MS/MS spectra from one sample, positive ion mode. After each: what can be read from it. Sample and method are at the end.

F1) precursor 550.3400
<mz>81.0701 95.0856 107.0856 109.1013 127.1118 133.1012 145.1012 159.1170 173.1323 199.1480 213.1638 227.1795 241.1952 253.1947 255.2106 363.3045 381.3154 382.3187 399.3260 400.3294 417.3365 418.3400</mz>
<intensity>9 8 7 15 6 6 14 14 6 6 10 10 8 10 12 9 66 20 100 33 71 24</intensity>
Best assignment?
Ion C27H52NO8S+, likely [M+NH4]+ of C27H48O8S; structure open. Retention time: 3.8 min.

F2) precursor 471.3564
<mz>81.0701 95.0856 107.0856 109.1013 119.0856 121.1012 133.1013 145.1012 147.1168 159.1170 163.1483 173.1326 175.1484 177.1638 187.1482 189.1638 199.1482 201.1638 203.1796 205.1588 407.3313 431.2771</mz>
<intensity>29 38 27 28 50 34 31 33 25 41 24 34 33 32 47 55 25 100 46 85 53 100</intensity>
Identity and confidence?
Low-mass fragments fit 173.1326 C13H17+, 159.1170 C12H15+, 121.1012 C9H13+, 119.0856 C9H11+, 95.0856 C7H11+. Retention time: 3.9 min.

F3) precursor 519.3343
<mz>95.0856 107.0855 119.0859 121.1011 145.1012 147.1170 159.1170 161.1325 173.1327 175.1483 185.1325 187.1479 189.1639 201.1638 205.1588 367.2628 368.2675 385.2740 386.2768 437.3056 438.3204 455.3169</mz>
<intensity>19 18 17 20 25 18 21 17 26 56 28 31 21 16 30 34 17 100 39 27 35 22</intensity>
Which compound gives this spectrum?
Ion formula probably C30H47O7+. Estimated probability 0.65. Retention time: 3.9 min.

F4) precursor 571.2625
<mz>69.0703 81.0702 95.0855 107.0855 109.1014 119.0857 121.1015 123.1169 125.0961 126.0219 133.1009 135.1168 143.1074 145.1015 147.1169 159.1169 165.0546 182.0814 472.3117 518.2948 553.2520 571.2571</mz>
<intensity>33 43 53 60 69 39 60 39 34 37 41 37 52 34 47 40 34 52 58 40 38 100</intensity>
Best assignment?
Tentative formulas, best first: C28H40N2NaO9+ 0.49; C30H39N2O9+ 0.26; C37H35N2O4+ 0.18. Neutral losses: H2O to 553.2520. Low-mass fragments fit 143.1074 C8H15O2+, 121.1015 C9H13+, 109.1014 C8H13+, 107.0855 C8H11+, 95.0855 C7H11+. Retention time: 3.9 min.

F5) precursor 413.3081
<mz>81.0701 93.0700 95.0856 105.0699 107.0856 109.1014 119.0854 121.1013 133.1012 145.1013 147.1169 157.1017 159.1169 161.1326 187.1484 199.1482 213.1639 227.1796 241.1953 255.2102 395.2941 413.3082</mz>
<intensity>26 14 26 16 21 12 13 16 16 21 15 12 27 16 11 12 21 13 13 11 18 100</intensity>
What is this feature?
Tentative formulas, best first: C24H45O3S+ 0.45. Low-mass fragments fit 159.1169 C12H15+, 145.1013 C11H13+, 107.0856 C8H11+, 95.0856 C7H11+, 81.0701 C6H9+. Retention time: 3.8 min.

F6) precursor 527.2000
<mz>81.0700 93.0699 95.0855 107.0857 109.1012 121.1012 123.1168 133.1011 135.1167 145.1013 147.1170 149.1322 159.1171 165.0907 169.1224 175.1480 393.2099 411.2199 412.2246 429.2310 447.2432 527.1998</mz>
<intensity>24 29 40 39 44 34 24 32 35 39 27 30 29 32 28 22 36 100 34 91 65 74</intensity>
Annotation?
Neutral losses: SO3 to 447.2432. Low-mass fragments fit 145.1013 C11H13+, 135.1167 C10H15+, 109.1012 C8H13+, 107.0857 C8H11+, 95.0855 C7H11+. Retention time: 3.8 min.

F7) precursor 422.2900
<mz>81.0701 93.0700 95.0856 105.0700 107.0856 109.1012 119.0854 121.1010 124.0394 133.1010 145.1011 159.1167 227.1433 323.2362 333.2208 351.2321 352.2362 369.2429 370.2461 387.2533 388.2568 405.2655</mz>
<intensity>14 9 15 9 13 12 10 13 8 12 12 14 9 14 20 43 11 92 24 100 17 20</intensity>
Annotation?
Tentatively 3a-7,12-diketo-cholanic-acid, CC(CCC(=O)O)C1CCC2C3C(=O)CC4CC(O)CCC4(C)C3CC(=O)C12C or a related isomer (C24H36O5, [M+NH4]+). Class: Steroids and steroid derivatives. Estimated probability 0.65. Retention time: 3.9 min.
Ranked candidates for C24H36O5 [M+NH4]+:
- 0.34 3a-7,12-diketo-cholanic-acid, CC(CCC(=O)O)C1CCC2C3C(=O)CC4CC(O)CCC4(C)C3CC(=O)C12C
- 0.05 3alpha-Hydroxy-1,7-dioxo-5beta-cholan-24-oic Acid, CC(CCC(=O)O)C1CCC2C3C(=O)CC4CC(O)CC(=O)C4(C)C3CCC12C
- 0.03 CC(CCC(=O)O)C1CCC2C3CC(=O)C4CC(=O)CCC4(C)C3CC(O)C12C
- 0.58 something else

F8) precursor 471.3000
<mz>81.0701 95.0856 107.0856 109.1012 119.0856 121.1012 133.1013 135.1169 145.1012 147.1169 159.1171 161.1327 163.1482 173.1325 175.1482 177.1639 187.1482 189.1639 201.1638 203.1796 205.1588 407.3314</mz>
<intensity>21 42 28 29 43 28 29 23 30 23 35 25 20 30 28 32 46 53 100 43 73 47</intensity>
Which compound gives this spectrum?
Tentative formulas, best first: C31H39N2O2+ 0.13. Low-mass fragments fit 173.1325 C13H17+, 159.1171 C12H15+, 145.1012 C11H13+, 119.0856 C9H11+, 95.0856 C7H11+. Retention time: 3.9 min.

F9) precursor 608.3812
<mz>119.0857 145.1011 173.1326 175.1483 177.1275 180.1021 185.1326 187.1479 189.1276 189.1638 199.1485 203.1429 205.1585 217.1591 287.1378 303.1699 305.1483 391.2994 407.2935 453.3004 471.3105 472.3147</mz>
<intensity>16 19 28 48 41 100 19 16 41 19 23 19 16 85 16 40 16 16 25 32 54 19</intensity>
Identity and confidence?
Low-mass fragments fit 173.1326 C13H17+, 145.1011 C11H13+, 119.0857 C9H11+. Retention time: 3.8 min.

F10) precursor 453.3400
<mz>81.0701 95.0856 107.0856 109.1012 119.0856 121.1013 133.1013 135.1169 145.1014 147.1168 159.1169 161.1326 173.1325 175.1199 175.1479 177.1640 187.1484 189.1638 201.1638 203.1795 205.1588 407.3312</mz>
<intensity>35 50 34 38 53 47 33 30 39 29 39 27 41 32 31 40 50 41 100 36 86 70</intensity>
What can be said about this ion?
Tentatively C=C(C)C1CCC2(C(=O)O)CCC3(C)C(CCC4C5(C)CCC(=O)C(C)(C)C5C(O)CC43C)C12 or a related isomer (C30H46O4, [M+H-H2O]+). Class: Prenol lipids. Estimated probability 0.55. Retention time: 3.9 min.
Ranked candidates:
- 0.17 C=C(C)C1CCC2(C(=O)O)CCC3(C)C(CCC4C5(C)CCC(=O)C(C)(C)C5C(O)CC43C)C12 as [M+H-H2O]+
- 0.04 CC(C)C1C2CC3(CCC4(C)C(=CCC5C6(C)CCC(=O)C(C)(C)C6CCC54C)C13)C(=O)O2 as [M+H]+
- 0.79 something else

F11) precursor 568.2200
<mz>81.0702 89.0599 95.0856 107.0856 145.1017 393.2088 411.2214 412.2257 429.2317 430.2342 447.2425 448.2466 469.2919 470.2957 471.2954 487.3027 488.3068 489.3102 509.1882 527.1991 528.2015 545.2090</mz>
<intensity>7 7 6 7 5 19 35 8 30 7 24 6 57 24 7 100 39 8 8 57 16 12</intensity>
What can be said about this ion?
Low-mass fragments fit 145.1017 C11H13+, 107.0856 C8H11+, 95.0856 C7H11+, 89.0599 C4H9O2+, 81.0702 C6H9+. Retention time: 3.8 min.

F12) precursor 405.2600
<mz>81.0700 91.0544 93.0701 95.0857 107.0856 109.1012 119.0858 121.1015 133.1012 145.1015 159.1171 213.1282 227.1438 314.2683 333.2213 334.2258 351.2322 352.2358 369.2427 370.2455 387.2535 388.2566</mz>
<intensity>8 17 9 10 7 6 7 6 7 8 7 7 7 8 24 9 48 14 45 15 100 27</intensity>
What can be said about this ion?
Ion C24H37O5+, likely [M+H]+ of C24H36O5; structure open. Class: Steroids and steroid derivatives. Estimated probability 0.83. Retention time: 3.8 min.
Ranked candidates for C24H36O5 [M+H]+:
- 0.05 6,7-diketolithocholic acid, CC(CCC(=O)O)C1CCC2C3C(=O)C(=O)C4CC(O)CCC4(C)C3CCC12C
- 0.04 3alpha,12alpha-Dihydroxy-6-oxo-5beta-chol-7-en-24-oic Acid, CC(CCC(=O)O)C1CCC2C3=CC(=O)C4CC(O)CCC4(C)C3CC(O)C21C
- 0.03 2beta,3beta-Dihydroxy-6-oxo-5alpha-chol-7-en-24-oic acid, CC(CCC(=O)O)C1CCC2C3=CC(=O)C4CC(O)C(O)CC4(C)C3CCC21C
- 0.88 something else

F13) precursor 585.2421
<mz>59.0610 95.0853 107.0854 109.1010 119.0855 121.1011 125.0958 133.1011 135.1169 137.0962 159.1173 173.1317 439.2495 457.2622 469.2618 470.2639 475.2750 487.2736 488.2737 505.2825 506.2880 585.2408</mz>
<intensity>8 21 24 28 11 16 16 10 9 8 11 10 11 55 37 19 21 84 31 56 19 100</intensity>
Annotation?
Low-mass fragments fit 121.1011 C9H13+, 119.0855 C9H11+, 109.1010 C8H13+, 107.0854 C8H11+, 95.0853 C7H11+. Retention time: 3.9 min.

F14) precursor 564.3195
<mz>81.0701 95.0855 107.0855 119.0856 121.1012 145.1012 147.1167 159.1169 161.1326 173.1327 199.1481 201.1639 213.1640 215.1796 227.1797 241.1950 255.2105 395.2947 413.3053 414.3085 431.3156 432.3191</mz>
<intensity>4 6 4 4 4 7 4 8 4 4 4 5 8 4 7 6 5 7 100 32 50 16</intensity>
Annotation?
Ion C27H50NO9S+, likely [M+NH4]+ of C27H46O9S; structure open. Retention time: 3.8 min.

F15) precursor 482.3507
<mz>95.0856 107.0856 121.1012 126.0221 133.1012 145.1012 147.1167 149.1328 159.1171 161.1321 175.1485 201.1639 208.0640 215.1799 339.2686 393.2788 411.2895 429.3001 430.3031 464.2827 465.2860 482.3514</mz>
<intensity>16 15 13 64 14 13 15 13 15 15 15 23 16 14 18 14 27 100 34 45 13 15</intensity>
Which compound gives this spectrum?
Ion formula probably C27H48NO6+. This scan alone may not settle the call. Estimated probability 0.60. Retention time: 3.8 min.

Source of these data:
Organism or sample type: Mus musculus
Acquired on: Q Exactive
Preparation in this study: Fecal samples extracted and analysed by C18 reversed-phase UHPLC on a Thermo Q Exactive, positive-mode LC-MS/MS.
Method: C18 RP UHPLC, Q Exactive, positive mode
Latitude and longitude as deposited: 42.06 N, 87.67 W
Time: day 4 of sleep disruption
Strain: C57BL/6N
Treatment: control (no sleep disruption)
Material: feces
Medium: high-fat diet
Study: ONR MouseStudy
